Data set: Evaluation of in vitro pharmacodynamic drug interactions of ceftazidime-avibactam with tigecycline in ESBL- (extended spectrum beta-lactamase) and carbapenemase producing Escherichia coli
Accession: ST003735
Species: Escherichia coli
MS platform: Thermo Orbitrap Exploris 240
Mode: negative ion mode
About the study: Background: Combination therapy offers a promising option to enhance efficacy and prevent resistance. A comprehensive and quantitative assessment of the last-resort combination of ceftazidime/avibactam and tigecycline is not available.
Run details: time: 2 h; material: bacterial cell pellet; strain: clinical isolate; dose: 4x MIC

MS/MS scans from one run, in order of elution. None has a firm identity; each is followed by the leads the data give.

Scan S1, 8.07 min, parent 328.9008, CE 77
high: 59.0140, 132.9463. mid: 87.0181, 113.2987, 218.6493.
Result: Probably not a sample metabolite as such: salt cluster ion, C4H9O8ClPK2-. A better scan would help confirm this.

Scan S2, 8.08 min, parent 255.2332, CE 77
high: 59.0139 [C2H3O2-], 255.2329 [C16H31O2- (precursor)]. low: 156.9917.
Result: Likely formula C16H32O2 ([M-H]-, ion C16H31O2-). The spectrum may be mixed.
Ranked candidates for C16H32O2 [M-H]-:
Tetradecyl acetate, CCCCCCCCCCCCCCOC(C)=O (0.28)
tetradecan-2-yl acetate, CCCCCCCCCCCCC(C)OC(C)=O (0.03)
tetradecan-7-yl acetate, CCCCCCCC(CCCCCC)OC(C)=O (0.03)
not listed (0.66)

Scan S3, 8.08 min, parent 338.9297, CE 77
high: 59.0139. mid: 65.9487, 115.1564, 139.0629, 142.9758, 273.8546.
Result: Probably not a sample metabolite as such: salt cluster ion, C5H10O10PK2-. A better scan would help confirm this.

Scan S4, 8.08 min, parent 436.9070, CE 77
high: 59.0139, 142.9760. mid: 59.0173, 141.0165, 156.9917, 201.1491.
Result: Probably not a sample metabolite as such: salt cluster ion, C5H7O14PNa5-.

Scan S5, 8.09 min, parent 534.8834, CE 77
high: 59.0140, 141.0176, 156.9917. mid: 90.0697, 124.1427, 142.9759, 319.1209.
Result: Probably not a sample metabolite as such: salt cluster ion, C5H6O14F6P2Na3-.

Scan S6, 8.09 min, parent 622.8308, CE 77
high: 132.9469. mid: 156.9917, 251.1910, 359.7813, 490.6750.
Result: Likely inorganic or metal-containing ion.

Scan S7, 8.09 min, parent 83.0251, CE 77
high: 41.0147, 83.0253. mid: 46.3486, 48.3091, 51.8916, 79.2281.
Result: Composition C3H3N2O-; not identified further. A better scan would help confirm this.

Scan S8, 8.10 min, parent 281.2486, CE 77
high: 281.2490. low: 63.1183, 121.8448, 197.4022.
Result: Composition C18H33O2-; not identified further. A better scan would help confirm this.

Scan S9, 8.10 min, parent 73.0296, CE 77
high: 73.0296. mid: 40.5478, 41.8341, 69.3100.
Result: Tentative composition C3H5O2-. A better scan would help confirm this.

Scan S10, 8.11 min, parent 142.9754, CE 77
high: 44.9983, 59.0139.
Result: Probably not a sample metabolite as such: salt cluster ion, C3H4O4K-.

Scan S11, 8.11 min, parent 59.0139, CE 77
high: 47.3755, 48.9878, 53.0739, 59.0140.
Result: Composition C2H3O2-; not identified further. A better scan would help confirm this. Much of the strong signal is not assigned to this ion.

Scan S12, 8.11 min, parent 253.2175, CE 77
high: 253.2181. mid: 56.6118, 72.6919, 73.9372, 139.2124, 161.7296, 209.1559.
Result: Composition C16H29O2-; not identified further. A better scan would help confirm this.

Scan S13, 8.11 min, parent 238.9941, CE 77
high: 59.0139 [C2H3O2-]. mid: 67.0335, 98.9995, 131.8495, 133.8284, 141.0178.
Result: Tentative composition C11H8ClO2S-.
Ranked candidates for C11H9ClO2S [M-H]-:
tianafac, Cc1c(CC(=O)O)sc2ccc(Cl)cc12 (0.44)
not listed (0.56)

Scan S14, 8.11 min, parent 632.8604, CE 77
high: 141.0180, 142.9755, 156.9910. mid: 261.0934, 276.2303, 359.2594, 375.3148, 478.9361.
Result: Probably not a sample metabolite as such: salt cluster ion, C10H17O14SCl2Na4K2-.

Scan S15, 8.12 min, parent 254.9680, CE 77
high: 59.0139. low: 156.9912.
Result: Probably not a sample metabolite as such: salt cluster ion, C6H9O6K2-.

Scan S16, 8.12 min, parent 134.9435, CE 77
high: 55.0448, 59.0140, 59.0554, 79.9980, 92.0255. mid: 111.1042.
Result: No formula scored well. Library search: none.

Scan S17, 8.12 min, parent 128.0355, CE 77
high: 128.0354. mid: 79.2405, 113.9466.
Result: Composition C5H6NO3-; not identified further. A better scan would help confirm this.

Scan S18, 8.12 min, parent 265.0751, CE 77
high: 59.0140 [C2H3O2-], 150.5307, 216.1809.
Result: Tentative composition C10H17O6S-. A better scan would help confirm this.

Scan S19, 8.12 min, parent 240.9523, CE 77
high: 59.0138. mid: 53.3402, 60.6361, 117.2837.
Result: Probably not a sample metabolite as such: salt cluster ion, C5H7O6K2-. A better scan would help confirm this.

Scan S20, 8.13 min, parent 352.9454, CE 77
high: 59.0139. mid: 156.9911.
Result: Probably not a sample metabolite as such: salt cluster ion, C6H12O10PK2-.

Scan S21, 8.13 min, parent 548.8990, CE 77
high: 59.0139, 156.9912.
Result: Probably not a sample metabolite as such: salt cluster ion, C6H12O18P2Na5-. A better scan would help confirm this.

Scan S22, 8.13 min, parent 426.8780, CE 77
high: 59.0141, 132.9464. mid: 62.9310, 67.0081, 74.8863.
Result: Likely inorganic or metal-containing ion.

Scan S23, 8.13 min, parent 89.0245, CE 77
high: 43.0190 [C2H3O- (CH2O2 lost)], 89.0246 [C3H5O3- (precursor)]. mid: 41.0032 [C2HO- (CH4O2 lost)], 57.6422, 71.5395.
Result: Composition C3H5O3-; not identified further.

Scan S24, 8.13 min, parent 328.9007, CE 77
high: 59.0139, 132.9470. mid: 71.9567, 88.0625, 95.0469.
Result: Probably not a sample metabolite as such: salt cluster ion, C4H9O8ClPK2-. A better scan would help confirm this.

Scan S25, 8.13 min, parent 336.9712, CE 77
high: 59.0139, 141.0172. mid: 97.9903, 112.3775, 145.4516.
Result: Probably not a sample metabolite as such: salt cluster ion, C8H12O8NaK2-. A better scan would help confirm this.
